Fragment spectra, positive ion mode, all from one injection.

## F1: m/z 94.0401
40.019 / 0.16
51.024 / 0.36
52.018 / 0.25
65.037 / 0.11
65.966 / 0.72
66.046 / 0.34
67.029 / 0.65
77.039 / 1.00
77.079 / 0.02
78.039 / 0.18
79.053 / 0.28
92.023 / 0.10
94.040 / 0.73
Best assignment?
Ion formula probably C4H4N3+. This spectrum alone may not be enough to confirm it.

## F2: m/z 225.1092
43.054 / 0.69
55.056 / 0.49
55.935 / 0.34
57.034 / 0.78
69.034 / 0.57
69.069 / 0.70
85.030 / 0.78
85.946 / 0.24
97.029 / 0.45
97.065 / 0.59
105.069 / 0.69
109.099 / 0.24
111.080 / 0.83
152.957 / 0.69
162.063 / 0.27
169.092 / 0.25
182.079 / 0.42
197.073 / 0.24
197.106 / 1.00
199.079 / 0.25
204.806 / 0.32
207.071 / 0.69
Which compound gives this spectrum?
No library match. No confident formula. By mass alone: 111.080 C7H11O+, 97.065 C6H9O+, 69.069 C5H9+, 69.034 C4H5O+, 57.034 C3H5O+, 43.054 C3H7+.

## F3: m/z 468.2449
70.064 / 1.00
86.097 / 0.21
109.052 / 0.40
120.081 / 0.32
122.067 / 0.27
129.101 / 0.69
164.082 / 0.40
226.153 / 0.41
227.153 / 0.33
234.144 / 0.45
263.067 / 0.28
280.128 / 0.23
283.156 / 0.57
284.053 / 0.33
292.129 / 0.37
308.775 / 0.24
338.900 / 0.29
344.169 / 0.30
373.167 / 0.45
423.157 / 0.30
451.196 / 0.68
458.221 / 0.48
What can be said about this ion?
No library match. No confident formula. By mass alone: 120.081 C8H10N+, 86.097 C5H12N+, 70.064 C4H8N+. Possible markers: 120.081 (phenylalanine immonium), 86.097 (leucine or isoleucine immonium), 70.064 (proline immonium).

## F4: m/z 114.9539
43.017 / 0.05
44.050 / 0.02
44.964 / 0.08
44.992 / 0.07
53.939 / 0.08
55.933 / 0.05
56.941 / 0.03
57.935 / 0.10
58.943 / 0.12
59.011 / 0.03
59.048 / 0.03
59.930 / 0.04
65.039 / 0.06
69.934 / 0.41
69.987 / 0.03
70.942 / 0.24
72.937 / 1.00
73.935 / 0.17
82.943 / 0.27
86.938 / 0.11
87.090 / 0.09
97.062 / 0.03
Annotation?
Likely inorganic or metal-containing ion.

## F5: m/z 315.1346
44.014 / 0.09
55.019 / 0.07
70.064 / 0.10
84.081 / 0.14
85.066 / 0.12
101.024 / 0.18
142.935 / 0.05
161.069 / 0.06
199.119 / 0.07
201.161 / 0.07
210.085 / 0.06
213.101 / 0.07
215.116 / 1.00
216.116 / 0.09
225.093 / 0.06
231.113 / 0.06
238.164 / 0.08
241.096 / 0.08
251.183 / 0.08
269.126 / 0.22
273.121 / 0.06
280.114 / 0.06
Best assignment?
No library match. Tentative formulas, best first: C17H19N2O4+ 0.34. By mass alone: 101.024 C4H5O3+, 84.081 C5H10N+.

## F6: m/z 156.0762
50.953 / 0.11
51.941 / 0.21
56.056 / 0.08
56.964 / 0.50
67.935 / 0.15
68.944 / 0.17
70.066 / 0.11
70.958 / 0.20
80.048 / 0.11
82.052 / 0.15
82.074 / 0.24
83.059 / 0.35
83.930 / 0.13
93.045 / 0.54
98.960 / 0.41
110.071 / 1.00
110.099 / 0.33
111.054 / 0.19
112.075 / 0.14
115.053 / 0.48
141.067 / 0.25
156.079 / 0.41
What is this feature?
Ion formula C6H10N3O2+; adduct and structure open.

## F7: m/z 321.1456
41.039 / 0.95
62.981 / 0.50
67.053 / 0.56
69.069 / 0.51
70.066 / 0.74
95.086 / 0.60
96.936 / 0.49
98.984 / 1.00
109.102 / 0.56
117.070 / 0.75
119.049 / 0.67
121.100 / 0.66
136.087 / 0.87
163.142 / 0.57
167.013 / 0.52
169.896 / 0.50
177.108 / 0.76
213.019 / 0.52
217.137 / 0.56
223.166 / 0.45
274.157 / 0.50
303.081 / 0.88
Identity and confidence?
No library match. No confident formula. By mass alone: 136.087 C7H10N3+, 121.100 C9H13+, 117.070 C9H9+, 109.102 C8H13+, 95.086 C7H11+, 41.039 C3H5+.

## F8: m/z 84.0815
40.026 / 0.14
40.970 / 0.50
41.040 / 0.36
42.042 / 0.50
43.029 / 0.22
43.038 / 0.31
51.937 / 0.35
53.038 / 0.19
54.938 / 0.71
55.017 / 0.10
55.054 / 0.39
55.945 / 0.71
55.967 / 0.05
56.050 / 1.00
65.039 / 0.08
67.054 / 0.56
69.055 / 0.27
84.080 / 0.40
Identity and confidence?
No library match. No confident formula. Losses from the precursor: NH3 to 67.054, C2H4 to 56.050. By mass alone: 67.054 C5H7+, 56.050 C3H6N+, 55.054 C4H7+, 53.038 C4H5+.

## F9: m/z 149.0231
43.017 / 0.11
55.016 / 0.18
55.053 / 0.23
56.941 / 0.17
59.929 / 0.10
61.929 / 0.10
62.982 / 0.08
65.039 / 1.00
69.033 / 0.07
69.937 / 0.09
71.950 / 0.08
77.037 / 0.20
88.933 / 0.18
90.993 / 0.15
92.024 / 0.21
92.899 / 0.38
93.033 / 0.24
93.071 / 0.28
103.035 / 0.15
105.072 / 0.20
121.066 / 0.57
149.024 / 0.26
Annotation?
Ion formula C8H5O3+; adduct and structure open. Much of the strong signal is not assigned to this ion.

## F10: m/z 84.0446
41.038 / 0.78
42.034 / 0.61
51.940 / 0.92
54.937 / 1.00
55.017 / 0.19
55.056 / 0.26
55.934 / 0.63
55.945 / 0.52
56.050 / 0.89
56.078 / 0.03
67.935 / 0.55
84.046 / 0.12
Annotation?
Ion formula probably C4H6NO+. This spectrum alone may not be enough to confirm it. Much of the strong signal is not assigned to this ion.

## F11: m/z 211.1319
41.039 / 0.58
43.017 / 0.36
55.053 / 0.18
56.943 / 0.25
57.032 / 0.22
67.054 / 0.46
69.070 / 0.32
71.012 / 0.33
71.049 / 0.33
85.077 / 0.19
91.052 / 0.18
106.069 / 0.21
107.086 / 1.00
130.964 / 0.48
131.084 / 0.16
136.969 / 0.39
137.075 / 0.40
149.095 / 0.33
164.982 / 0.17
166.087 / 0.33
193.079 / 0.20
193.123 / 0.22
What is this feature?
Ion formula probably C12H19O3+.

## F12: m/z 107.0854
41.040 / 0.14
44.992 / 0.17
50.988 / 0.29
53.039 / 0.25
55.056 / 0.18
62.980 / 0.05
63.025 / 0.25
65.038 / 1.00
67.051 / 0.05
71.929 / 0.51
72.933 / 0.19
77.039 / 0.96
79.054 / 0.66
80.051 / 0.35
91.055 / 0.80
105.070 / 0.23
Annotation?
Ion formula probably C8H11+. This spectrum alone may not be enough to confirm it.

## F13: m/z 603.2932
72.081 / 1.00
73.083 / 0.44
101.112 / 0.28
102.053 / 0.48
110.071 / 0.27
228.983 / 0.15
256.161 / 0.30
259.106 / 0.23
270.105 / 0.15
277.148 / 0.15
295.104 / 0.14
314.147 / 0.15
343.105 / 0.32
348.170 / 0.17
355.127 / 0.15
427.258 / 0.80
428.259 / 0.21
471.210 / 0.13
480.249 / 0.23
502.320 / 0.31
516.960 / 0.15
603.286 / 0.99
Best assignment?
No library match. No confident formula. By mass alone: 72.081 C4H10N+.

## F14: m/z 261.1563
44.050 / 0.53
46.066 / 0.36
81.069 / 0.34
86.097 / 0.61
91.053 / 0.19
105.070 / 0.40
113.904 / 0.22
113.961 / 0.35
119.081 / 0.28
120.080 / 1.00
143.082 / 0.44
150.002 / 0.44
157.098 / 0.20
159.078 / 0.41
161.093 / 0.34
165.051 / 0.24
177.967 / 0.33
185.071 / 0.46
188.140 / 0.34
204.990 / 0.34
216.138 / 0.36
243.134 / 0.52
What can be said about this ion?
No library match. No confident formula. By mass alone: 143.082 C6H11N2O2+, 120.080 C8H10N+, 119.081 C4H11N2O2+, 105.070 C8H9+, 86.097 C5H12N+, 46.066 C2H8N+, 44.050 C2H6N+. Possible markers: 120.080 (phenylalanine immonium), 86.097 (leucine or isoleucine immonium).

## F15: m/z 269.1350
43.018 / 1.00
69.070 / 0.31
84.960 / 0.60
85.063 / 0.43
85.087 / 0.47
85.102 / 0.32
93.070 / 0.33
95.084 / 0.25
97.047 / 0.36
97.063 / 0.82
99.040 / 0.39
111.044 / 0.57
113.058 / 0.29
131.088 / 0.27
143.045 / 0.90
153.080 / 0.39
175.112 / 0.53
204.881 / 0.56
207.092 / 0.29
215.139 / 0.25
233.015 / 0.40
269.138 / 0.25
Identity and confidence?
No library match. No confident formula. By mass alone: 93.070 C7H9+, 69.070 C5H9+, 43.018 C2H3O+.

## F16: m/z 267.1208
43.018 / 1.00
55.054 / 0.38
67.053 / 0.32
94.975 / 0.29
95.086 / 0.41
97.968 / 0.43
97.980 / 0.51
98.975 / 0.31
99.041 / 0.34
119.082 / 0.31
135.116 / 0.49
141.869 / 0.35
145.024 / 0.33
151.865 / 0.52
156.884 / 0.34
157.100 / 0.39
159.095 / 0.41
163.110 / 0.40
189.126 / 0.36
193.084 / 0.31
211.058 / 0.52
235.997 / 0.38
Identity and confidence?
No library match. No confident formula. Losses from the precursor: C4H8 to 211.058. By mass alone: 157.100 C12H13+, 135.116 C10H15+, 95.086 C7H11+, 55.054 C4H7+, 43.018 C2H3O+.

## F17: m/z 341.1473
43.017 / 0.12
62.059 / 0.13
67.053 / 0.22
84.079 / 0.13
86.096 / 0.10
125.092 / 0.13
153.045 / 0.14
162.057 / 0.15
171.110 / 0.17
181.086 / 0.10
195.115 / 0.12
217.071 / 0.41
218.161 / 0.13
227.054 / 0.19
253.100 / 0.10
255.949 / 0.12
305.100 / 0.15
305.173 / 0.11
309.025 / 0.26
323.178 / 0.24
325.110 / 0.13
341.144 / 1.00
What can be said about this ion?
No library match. No confident formula. By mass alone: 86.096 C5H12N+, 67.053 C5H7+, 62.059 C2H8NO+, 43.017 C2H3O+. Possible markers: 86.096 (leucine or isoleucine immonium).

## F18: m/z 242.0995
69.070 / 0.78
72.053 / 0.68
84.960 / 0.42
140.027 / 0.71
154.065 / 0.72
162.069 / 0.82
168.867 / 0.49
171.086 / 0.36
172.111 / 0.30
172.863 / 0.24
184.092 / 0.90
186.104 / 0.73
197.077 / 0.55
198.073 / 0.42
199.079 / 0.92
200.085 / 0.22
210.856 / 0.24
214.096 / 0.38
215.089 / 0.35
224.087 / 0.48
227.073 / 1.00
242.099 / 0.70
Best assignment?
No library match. No confident formula. Losses from the precursor: HCN to 215.089. By mass alone: 69.070 C5H9+.

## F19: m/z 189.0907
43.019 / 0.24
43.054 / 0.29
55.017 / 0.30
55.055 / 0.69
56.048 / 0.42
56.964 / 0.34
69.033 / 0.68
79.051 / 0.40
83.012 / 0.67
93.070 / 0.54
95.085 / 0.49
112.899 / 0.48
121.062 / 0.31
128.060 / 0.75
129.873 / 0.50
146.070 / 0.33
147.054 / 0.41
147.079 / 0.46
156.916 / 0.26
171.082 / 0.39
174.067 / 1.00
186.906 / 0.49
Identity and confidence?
Ion formula C12H13O2+; adduct and structure open.

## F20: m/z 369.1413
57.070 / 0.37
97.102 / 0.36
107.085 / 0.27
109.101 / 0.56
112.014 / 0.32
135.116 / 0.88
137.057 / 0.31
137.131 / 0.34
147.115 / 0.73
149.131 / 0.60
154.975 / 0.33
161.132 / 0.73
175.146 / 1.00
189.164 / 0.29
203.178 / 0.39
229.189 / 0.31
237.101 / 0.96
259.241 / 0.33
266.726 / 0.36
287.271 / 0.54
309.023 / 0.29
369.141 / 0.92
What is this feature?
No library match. No confident formula. By mass alone: 161.132 C12H17+, 109.101 C8H13+, 107.085 C8H11+, 97.102 C7H13+, 57.070 C4H9+.

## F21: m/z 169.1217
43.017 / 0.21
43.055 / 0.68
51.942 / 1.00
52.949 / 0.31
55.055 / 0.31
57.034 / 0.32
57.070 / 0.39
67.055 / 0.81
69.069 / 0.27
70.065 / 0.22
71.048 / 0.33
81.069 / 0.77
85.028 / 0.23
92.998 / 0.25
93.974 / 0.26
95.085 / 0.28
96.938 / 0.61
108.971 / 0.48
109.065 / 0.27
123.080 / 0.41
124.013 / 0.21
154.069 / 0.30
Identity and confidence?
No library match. No confident formula. Losses from the precursor: C2H6O to 123.080. By mass alone: 109.065 C7H9O+, 95.085 C7H11+, 85.028 C4H5O2+, 81.069 C6H9+, 69.069 C5H9+, 67.055 C5H7+, 57.070 C4H9+, 57.034 C3H5O+, 55.055 C4H7+, 43.055 C3H7+, 43.017 C2H3O+.

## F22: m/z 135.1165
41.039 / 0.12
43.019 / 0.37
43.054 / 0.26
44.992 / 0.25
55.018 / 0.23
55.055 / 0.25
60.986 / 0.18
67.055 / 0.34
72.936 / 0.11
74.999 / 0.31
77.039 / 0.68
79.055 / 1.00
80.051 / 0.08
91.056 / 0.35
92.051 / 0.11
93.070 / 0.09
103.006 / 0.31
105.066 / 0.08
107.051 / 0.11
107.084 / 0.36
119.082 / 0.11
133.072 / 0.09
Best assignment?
Ion formula C10H15+; adduct and structure open.

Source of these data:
Source: Homo sapiens
Acquired on: 6545 Q-TOF LC/MS
Study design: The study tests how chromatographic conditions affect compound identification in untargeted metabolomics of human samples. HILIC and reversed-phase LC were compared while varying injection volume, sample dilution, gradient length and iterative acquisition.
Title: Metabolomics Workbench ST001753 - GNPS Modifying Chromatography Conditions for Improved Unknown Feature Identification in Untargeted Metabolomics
